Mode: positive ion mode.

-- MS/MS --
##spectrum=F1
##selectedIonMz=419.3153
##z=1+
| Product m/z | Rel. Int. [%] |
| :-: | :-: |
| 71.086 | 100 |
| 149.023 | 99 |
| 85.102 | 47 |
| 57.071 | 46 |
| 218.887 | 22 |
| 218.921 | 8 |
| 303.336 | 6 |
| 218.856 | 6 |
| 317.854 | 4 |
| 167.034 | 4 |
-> C26H43O4+; most likely C26H42O4 as [M+H]+. No structure assigned. Class: Benzene and substituted derivatives. Estimated probability 0.97. Observed at 46 s.
Assigned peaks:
- 57.071 C4H9+
- 71.086 C5H11+
- 85.102 C6H13+
- 149.023 C8H5O3+
- 167.034 C8H7O4+
Candidates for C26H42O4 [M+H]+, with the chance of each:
- Diisononyl phthalate, CC(C)CCCCCCOC(=O)c1ccccc1C(=O)OCCCCCCC(C)C, p=30%
- Bis(3,5,5-trimethylhexyl) phthalate, CC(CCOC(=O)c1ccccc1C(=O)OCCC(C)CC(C)(C)C)CC(C)(C)C, p=5%
- bis(2,4-dimethylheptyl) benzene-1,2-dicarboxylate, CCCC(C)CC(C)COC(=O)c1ccccc1C(=O)OCC(C)CC(C)CCC, p=3%
- not listed, p=62%

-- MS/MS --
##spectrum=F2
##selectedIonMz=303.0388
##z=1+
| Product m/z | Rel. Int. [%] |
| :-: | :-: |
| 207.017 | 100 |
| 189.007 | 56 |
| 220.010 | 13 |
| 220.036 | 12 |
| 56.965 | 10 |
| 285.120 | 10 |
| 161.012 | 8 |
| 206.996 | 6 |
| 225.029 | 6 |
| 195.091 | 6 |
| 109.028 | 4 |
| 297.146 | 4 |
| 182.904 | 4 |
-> Likely metal adduct ion. Estimated probability 0.65. Observed at 31 s.

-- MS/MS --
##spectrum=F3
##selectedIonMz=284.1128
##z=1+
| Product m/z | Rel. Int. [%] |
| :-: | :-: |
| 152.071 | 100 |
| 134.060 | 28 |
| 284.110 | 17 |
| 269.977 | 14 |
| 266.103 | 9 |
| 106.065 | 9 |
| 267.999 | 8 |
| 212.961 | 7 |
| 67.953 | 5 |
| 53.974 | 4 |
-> C13H18NO6+; most likely C13H17NO6 as [M+H]+. No structure assigned. Estimated probability 0.74. Observed at 30 s.
Assigned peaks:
- 106.065 C7H8N+
- 134.060 C8H8NO+
- 152.071 C8H10NO2+
- 266.103 C13H16NO5+ loss of H2O
- 284.110 precursor

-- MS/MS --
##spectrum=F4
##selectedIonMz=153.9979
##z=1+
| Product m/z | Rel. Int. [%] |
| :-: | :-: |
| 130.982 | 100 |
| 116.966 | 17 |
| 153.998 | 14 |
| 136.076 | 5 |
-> Likely inorganic or metal-containing ion. Estimated probability 0.80. Observed at 41 s.

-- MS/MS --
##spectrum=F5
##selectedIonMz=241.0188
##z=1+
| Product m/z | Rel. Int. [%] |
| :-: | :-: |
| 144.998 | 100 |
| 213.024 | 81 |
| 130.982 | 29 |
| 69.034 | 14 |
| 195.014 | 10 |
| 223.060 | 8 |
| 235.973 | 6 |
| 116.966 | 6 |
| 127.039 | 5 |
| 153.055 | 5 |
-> Neutral losses: CO to 213.024. Small ions: 127.039 C6H7O3+, 69.034 C4H5O+. Observed at 30 s.

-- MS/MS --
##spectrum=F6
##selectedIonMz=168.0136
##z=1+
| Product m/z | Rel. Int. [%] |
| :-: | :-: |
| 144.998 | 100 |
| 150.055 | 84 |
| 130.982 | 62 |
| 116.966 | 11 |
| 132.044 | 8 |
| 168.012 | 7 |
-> Likely inorganic or metal-containing ion. This scan alone may not settle the call. Estimated probability 0.78. Observed at 32 s.

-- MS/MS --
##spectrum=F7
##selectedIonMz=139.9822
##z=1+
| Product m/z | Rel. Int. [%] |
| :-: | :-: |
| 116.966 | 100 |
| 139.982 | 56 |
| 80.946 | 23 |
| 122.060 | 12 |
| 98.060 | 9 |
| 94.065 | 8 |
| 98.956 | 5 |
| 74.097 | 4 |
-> Likely inorganic or metal-containing ion. Estimated probability 0.80. Observed at 44 s.

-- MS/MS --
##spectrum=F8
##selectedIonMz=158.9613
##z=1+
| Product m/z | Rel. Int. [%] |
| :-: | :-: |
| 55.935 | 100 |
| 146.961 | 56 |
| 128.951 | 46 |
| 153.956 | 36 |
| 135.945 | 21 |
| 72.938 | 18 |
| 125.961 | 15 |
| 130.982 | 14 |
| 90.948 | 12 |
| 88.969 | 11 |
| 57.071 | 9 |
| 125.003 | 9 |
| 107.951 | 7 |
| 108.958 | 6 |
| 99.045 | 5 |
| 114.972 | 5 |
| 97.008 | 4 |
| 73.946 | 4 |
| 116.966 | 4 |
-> Likely inorganic or metal-containing ion. Estimated probability 0.80. Observed at 39 s.

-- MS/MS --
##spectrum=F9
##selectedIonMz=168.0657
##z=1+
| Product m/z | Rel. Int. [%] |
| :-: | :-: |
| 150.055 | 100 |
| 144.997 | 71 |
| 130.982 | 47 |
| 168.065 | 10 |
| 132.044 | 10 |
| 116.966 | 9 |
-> C8H10NO3+; most likely C8H9NO3 as [M+H]+. No structure assigned. Observed at 38 s.

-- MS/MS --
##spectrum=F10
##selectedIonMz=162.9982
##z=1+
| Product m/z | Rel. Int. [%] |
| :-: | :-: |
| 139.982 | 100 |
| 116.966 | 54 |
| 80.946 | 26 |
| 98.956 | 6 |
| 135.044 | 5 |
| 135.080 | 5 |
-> Likely inorganic or metal-containing ion. Estimated probability 0.80. Observed at 40 s.

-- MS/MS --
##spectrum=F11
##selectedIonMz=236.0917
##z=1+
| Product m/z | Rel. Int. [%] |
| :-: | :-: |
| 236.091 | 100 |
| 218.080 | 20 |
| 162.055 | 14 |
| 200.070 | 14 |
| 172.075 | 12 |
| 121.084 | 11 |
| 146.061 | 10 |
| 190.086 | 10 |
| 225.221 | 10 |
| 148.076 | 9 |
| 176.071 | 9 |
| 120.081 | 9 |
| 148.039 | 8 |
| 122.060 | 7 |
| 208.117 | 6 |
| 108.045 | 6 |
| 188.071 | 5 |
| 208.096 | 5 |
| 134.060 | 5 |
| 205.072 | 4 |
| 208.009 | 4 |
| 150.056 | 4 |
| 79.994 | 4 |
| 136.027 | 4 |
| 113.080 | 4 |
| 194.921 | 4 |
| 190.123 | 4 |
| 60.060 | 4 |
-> C12H14NO4+; most likely C12H13NO4 as [M+H]+. No structure assigned. Estimated probability 0.81. Observed at 32 s.
Assigned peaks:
- 108.045 C6H6NO+
- 120.081 C8H10N+
- 122.060 C7H8NO+
- 134.060 C8H8NO+
- 146.061 C9H8NO+ loss of C3H6O3
- 148.039 C8H6NO2+ loss of C4H8O2
- 148.076 C9H10NO+ loss of C3H4O3
- 150.056 C8H8NO2+ loss of C4H6O2
- 162.055 C9H8NO2+ loss of C3H6O2
- 172.075 C11H10NO+ loss of CH2O2 + H2O
- 176.071 C10H10NO2+ loss of C2H4O2
- 188.071 C11H10NO2+ loss of CH4O2
- 190.086 C11H12NO2+ loss of CH2O2
- 200.070 C12H10NO2+ loss of 2 H2O
- 236.091 precursor

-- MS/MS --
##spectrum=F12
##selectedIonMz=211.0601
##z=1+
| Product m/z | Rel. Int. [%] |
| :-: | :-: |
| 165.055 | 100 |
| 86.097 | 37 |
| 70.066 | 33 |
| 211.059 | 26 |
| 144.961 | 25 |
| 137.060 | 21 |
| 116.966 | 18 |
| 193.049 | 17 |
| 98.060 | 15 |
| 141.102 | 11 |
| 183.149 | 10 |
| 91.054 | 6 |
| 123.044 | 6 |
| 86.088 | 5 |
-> Neutral losses: H2O to 193.049, CH2O2 to 165.055, C2H2O3 to 137.060. Small ions: 123.044 C7H7O2+, 91.054 C7H7+. Observed at 52 s.

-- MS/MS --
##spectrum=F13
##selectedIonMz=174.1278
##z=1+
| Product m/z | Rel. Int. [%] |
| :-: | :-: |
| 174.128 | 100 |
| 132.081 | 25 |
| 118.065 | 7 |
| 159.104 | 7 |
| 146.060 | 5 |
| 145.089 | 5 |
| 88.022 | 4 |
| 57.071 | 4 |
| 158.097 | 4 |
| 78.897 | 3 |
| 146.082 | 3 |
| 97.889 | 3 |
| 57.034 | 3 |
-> [M+H]+ of C12H15N, probably 2,2,4-Trimethyl-1,2-dihydroquinoline, CC1=CC(C)(C)Nc2ccccc21. Estimated probability 0.76. Observed at 51 s.
Assigned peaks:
- 57.071 C4H9+
- 118.065 C8H8N+ loss of C4H8
- 132.081 C9H10N+ loss of C3H6
- 145.089 C10H11N+•
- 158.097 C11H12N+ loss of CH4
- 159.104 C11H13N+•
- 174.128 precursor
Candidates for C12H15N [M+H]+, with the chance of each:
- 2,2,4-Trimethyl-1,2-dihydroquinoline, CC1=CC(C)(C)Nc2ccccc21, p=76%
- not listed, p=24%

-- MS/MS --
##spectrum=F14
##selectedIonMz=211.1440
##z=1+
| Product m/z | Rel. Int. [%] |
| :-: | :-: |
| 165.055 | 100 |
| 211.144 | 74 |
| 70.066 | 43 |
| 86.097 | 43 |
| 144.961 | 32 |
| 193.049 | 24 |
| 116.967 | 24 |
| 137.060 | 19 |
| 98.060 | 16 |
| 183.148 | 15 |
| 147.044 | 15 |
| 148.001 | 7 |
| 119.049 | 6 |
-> The ion is C11H19N2O2+. Observed at 53 s.

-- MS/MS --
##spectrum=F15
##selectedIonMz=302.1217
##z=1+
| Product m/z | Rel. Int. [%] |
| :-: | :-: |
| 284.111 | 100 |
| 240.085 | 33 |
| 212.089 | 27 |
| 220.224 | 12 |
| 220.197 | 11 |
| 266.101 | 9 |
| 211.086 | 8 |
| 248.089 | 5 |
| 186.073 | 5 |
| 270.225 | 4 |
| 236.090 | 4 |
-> Best ion formula, uncertain: C16H17N2O4+. What was isolated is the M+1 isotope of that ion. Observed at 48 s.

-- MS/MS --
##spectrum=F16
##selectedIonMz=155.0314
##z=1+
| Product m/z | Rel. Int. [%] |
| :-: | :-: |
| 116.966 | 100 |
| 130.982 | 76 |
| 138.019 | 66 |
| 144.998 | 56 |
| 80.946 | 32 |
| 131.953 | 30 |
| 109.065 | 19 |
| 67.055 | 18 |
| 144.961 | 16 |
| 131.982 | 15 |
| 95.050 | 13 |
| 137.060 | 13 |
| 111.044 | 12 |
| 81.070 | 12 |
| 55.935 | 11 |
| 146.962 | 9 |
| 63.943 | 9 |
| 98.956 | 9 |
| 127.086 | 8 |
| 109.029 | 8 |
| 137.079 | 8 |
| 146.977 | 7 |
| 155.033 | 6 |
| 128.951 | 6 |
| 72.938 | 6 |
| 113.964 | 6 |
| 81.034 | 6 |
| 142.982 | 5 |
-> Unknown. Observed at 32 s.

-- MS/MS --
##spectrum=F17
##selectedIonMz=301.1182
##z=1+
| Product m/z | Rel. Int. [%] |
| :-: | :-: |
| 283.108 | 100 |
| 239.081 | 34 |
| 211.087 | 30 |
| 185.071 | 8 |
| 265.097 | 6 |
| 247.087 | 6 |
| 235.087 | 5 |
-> [M+H]+ of C16H16N2O4; best candidate, uncertain: 3,4,5-trihydroxy-1-(9H-pyrido[3,4-b]indol-1-yl)pentan-1-one, O=C(CC(O)C(O)CO)c1nccc2c1[nH]c1ccccc12. Estimated probability 0.64. Observed at 55 s.
Assigned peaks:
- 185.071 C11H9N2O+
- 211.087 C13H11N2O+ loss of C3H6O3
- 235.087 C15H11N2O+ loss of CH6O3
- 239.081 C14H11N2O2+ loss of C2H6O2
- 247.087 C16H11N2O+ loss of 3 H2O
- 265.097 C16H13N2O2+ loss of 2 H2O
- 283.108 C16H15N2O3+ loss of H2O
Candidates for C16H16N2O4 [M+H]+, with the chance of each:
- 3,4,5-trihydroxy-1-(9H-pyrido[3,4-b]indol-1-yl)pentan-1-one, O=C(CC(O)C(O)CO)c1nccc2c1[nH]c1ccccc12, p=64%
- 3,4,5-trihydroxy-2-(9H-pyrido[3,4-b]indol-1-yl)pentanal, O=CC(c1nccc2c1[nH]c1ccccc12)C(O)C(O)CO, p=3%
- not listed, p=33%

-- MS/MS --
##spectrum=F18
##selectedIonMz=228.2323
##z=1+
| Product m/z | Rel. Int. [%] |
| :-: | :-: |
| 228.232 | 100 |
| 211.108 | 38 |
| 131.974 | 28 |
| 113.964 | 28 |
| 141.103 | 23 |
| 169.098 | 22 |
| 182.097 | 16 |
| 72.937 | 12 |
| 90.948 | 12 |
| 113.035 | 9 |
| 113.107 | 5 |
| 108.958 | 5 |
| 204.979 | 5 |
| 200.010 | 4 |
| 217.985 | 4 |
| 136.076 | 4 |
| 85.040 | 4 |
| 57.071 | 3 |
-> Best ion formula, uncertain: C14H30NO+. This scan alone may not settle the call. Much of the strong signal is not assigned to this ion. Observed at 29 s.

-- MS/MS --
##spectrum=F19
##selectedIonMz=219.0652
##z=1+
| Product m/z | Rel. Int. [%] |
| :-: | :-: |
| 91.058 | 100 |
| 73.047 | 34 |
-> The ion is C12H11O4+. This ion alone may not settle the call. Much of the strong signal is not assigned to this ion. Observed at 39 s.

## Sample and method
Organisms in the study include: Botrytis cinerea, Bacillus subtilis
MS platform: Q Exactive HF
Method: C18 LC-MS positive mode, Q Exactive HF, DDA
Data set: Botrytis-Bacillus - Interaction
MassIVE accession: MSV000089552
